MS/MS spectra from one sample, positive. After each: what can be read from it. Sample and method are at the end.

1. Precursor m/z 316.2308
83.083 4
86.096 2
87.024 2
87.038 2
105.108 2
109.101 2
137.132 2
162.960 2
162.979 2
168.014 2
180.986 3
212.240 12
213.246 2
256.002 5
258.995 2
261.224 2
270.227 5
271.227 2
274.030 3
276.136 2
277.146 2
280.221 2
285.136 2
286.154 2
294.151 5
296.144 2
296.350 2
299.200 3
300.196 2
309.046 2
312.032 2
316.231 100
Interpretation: Low-mass fragments fit 137.132 C10H17+, 109.101 C8H13+, 86.096 C5H12N+. Often a marker: 86.096 (leucine or isoleucine immonium); isomers are possible. Elutes at 269 s.

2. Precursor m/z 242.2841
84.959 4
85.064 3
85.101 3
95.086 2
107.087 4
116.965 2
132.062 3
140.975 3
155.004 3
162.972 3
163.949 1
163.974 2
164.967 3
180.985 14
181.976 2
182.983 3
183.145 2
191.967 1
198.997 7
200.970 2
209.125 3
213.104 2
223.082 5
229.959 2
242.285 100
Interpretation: Best ion formula, uncertain: C16H36N+. Elutes at 273 s.

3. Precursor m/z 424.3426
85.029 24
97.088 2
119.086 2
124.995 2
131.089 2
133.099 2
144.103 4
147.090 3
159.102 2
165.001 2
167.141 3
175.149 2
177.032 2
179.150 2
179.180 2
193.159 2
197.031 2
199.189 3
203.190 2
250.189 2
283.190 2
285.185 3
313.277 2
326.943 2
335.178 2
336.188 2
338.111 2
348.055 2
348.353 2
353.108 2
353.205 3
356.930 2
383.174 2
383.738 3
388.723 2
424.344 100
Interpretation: Best ion formula, uncertain: C25H46NO4+. (p = 0.79). Elutes at 270 s.
Peaks:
m/z 85.029 C4H5O2+
m/z 119.086 C9H11+
m/z 144.103 C7H14NO2+
m/z 159.102 C8H15O3+
m/z 175.149 C13H19+
m/z 179.180 C13H23+
m/z 193.159 C13H21O+
m/z 283.190 C16H27O4+
m/z 424.344 C25H46NO4+ precursor

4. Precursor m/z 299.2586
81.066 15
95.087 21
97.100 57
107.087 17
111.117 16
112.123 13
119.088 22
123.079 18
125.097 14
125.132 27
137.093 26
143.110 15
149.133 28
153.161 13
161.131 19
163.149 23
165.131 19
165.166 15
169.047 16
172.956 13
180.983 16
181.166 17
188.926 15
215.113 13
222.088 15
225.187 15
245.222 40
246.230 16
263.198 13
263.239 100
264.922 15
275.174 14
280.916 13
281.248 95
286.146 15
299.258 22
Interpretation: Best ion formula, uncertain: C18H35O3+. Much of the strong signal is not assigned to this ion. Elutes at 280 s.

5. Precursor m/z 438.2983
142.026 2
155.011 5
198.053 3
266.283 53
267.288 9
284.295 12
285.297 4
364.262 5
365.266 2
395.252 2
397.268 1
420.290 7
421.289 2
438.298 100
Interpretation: Composition C21H45NO6P+; not identified further. A better scan would help confirm this. Elutes at 279 s.

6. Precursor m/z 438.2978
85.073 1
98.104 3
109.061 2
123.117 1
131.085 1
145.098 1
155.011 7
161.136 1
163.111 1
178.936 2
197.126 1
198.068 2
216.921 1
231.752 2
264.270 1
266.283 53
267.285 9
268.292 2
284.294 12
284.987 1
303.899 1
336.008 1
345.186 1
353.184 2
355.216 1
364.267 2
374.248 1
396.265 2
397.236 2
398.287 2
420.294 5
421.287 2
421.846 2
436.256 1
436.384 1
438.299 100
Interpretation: Composition C21H45NO6P+; not identified further. A better scan would help confirm this. Elutes at 281 s.

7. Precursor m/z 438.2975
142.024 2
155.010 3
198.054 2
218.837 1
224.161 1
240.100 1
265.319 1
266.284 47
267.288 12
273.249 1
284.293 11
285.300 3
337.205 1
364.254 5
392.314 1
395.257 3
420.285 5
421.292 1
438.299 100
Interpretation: Tentatively the lipid LPE O-16:1 (C21H44NO6P, [M+H]+). A better scan would help confirm this. (p = 0.69). Elutes at 280 s.
Peaks:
m/z 155.010 C3H8O5P+
m/z 266.284 C18H36N+
m/z 395.257 C19H40O6P+ (loss of C2H5N)
m/z 438.299 C21H45NO6P+ precursor

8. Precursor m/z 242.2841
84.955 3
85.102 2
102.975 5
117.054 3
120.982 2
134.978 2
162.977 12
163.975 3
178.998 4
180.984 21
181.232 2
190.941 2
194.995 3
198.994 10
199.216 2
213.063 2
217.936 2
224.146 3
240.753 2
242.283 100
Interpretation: Best ion formula, uncertain: C16H36N+. Elutes at 272 s.

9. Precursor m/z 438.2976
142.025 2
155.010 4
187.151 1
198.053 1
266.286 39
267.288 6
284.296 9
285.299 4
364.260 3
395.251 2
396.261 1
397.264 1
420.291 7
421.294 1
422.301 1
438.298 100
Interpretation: Tentatively the lipid LPE O-16:1 (C21H44NO6P, [M+H]+). A better scan would help confirm this. (p = 0.69). Elutes at 277 s.
Peaks:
m/z 155.010 C3H8O5P+
m/z 266.286 C18H36N+
m/z 284.296 C18H38NO+
m/z 364.260 C18H39NO4P+ (loss of C3H6O2)
m/z 438.298 C21H45NO6P+ precursor

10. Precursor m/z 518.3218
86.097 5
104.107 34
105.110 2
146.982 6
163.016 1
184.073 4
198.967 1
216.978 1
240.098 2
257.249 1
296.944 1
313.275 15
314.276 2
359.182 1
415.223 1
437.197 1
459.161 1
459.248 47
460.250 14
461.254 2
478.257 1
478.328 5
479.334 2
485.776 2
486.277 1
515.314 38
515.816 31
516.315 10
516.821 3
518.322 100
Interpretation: Likely the lipid LPC 16:0 (C24H50NO7P, [M+Na]+). (p = 0.89). Elutes at 267 s.
Peaks:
m/z 86.097 C5H12N+
m/z 104.107 C5H14NO+
m/z 146.982 C2H5NaO4P+
m/z 313.275 C19H37O3+
m/z 459.248 C21H41NaO7P+ (loss of C3H9N)
m/z 518.322 C24H50NNaO7P+ precursor

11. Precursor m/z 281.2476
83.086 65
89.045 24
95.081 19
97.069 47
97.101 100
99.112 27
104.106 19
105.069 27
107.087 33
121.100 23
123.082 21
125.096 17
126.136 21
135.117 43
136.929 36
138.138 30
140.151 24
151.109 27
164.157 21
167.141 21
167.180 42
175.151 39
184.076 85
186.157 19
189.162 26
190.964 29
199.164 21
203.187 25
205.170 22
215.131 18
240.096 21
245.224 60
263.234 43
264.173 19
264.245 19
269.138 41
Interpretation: Low-mass fragments fit 167.180 C12H23+, 135.117 C10H15+, 125.096 C8H13O+, 97.101 C7H13+. Elutes at 279 s.

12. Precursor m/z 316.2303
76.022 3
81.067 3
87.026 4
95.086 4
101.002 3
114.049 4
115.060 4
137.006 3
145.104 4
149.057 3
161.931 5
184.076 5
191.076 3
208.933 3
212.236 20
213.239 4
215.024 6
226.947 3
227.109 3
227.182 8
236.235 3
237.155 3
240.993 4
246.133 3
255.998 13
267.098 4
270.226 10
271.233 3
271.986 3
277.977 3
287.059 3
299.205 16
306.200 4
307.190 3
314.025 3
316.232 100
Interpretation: Precursor loses NH3 to 299.205, CH2O2 to 270.226. Low-mass fragments fit 95.086 C7H11+. Elutes at 272 s.

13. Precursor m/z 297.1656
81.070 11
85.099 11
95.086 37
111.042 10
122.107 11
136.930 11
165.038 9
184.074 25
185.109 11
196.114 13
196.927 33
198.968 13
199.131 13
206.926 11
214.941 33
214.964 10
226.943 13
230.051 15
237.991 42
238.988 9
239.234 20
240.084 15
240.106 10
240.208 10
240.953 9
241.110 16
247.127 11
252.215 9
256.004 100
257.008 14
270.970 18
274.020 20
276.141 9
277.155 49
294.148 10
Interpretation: Low-mass fragments fit 95.086 C7H11+, 81.070 C6H9+. Elutes at 266 s.

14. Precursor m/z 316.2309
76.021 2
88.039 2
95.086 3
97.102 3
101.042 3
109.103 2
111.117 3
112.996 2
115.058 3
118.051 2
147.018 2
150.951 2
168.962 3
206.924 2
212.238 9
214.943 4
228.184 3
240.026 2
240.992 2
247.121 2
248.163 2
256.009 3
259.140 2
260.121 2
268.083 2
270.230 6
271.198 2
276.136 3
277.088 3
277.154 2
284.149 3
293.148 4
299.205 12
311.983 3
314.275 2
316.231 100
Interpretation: Precursor loses NH3 to 299.205. Low-mass fragments fit 111.117 C8H15+, 97.102 C7H13+, 95.086 C7H11+, 88.039 C3H6NO2+. Elutes at 271 s.

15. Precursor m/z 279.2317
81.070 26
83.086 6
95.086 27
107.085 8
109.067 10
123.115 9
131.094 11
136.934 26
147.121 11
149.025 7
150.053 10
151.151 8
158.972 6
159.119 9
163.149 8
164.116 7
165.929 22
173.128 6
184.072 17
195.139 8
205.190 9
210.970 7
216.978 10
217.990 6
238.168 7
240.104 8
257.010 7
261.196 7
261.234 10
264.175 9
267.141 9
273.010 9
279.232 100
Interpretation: Low-mass fragments fit 95.086 C7H11+, 83.086 C6H11+, 81.070 C6H9+. Elutes at 271 s.

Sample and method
Species: Mus musculus
MS platform: maXis
Preparation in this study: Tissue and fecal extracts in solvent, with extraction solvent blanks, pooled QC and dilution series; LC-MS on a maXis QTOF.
Dataset: CalTech murine model autism study
